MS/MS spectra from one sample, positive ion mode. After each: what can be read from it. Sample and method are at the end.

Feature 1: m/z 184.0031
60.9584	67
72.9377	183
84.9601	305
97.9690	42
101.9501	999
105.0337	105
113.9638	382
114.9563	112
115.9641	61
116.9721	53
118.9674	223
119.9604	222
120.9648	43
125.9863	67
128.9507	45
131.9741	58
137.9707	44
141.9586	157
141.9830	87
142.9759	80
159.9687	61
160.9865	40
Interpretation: Likely inorganic or metal-containing ion. Retention 1270 s.

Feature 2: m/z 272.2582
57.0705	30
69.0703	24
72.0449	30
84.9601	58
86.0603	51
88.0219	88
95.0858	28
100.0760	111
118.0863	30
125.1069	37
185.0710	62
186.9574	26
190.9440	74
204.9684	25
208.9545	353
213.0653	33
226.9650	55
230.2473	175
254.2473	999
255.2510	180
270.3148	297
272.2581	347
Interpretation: Likely formula C16H33NO2 ([M+H]+, ion C16H34NO2+). Retention 1270 s.
Structure candidates for C16H33NO2 [M+H]+, most likely first: 10% 3-dehydrohexadecasphinganine, CCCCCCCCCCCCCC(=O)C(N)CO | 90% none of these
Assigned peaks: 272.2581 precursor | 254.2473 C16H32NO+ | 230.2473 C14H32NO+ | 100.0760 C5H10NO+ | 86.0603 C4H8NO+

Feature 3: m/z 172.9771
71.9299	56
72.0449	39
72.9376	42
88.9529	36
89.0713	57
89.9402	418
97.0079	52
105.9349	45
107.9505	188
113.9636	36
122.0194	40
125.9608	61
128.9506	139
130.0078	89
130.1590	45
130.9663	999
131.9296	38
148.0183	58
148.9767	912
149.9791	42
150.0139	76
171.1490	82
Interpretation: Likely inorganic or metal-containing ion. Retention 1271 s.

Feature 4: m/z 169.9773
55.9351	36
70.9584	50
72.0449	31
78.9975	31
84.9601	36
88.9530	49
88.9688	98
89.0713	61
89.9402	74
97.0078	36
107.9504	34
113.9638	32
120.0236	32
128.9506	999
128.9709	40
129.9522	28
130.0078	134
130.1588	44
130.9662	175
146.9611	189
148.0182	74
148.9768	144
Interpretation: Likely inorganic or metal-containing ion. Retention 1270 s.

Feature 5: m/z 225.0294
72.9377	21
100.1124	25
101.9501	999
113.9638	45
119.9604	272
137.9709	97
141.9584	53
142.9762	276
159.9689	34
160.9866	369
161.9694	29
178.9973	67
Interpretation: Likely inorganic or metal-containing ion. Retention 1271 s.

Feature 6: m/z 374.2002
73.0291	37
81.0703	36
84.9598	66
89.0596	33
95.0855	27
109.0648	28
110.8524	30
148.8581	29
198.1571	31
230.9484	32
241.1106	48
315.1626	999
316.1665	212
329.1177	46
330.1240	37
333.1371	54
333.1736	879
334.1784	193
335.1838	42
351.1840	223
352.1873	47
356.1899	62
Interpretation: Tentative formulas, best first: C18H32NO5S+ (score 0.20, explains 44%). Retention 1269 s.

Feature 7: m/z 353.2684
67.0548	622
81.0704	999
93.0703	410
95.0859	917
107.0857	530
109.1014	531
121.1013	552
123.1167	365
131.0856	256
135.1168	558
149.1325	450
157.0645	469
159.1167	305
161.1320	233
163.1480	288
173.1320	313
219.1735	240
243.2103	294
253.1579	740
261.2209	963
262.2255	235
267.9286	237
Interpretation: Tentatively the lipid MG 18:3 (C21H36O4, [M+H]+). Retention 1271 s.
Assigned peaks: 261.2209 C18H29O+ | 243.2103 C18H27+ | 173.1320 C13H17+ | 163.1480 C12H19+ | 161.1320 C12H17+ | 159.1167 C12H15+ | 157.0645 C11H9O+ | 149.1325 C11H17+ | 135.1168 C10H15+ | 131.0856 C10H11+ | 123.1167 C9H15+ | 121.1013 C9H13+ | 109.1014 C8H13+ | 107.0857 C8H11+ | 95.0859 C7H11+ | 93.0703 C7H9+ | 81.0704 C6H9+ | 67.0548 C5H7+

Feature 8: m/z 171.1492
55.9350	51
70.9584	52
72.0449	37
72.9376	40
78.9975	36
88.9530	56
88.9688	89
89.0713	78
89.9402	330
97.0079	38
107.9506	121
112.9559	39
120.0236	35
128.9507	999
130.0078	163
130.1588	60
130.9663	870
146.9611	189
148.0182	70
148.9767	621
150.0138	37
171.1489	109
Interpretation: Best ion formula, uncertain: C9H19N2O+. This spectrum alone may not be enough to confirm it. Some main peaks are unassigned, so the spectrum may be mixed. Retention 1270 s.

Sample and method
Organism or sample type: Nelumbo nucifera
Acquired on: Q Exactive
Study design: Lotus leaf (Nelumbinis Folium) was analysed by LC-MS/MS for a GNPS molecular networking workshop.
Run details: method: Q Exactive; material: leaf
Data set: Workshop molecular network
Tags: Lotus leaf (Nelumbinis Folium), GNPS
Repository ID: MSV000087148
